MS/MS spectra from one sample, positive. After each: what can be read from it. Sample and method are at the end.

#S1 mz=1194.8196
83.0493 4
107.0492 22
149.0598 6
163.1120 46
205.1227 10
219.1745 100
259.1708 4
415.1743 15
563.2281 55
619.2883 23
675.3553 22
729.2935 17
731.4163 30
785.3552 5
Ion formula probably C73H112NO12+. Estimated probability 0.69. It comes off at 6.7 min.
Annotated peaks: m/z 785.3552 C45H53O12+; m/z 731.4163 C44H59O9+; m/z 729.2935 C41H45O12+; m/z 415.1743 C23H27O7+; m/z 219.1745 C15H23O+; m/z 205.1227 C13H17O2+; m/z 163.1120 C11H15O+; m/z 149.0598 C9H9O2+; m/z 107.0492 C7H7O+

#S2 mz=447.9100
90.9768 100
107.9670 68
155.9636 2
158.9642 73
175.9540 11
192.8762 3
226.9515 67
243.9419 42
Reads as inorganic or metal-containing ion. Estimated probability 0.80. It comes off at 7.1 min.

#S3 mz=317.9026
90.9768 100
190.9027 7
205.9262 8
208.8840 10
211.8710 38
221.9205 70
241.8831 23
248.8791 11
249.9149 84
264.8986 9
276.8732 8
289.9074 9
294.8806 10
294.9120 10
Reads as inorganic or metal-containing ion. Estimated probability 0.80. It comes off at 7.7 min.

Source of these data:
Sample origin: Pseudomonas sp. 1606 and Bacillus
Mass spectrometer: Q Exactive
Preparation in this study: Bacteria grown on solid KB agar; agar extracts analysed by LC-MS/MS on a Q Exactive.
Sample metadata: time: 24 h; strain: FZB42
Data set: Pseud Bac interaction
Keywords: Bacterial interactions
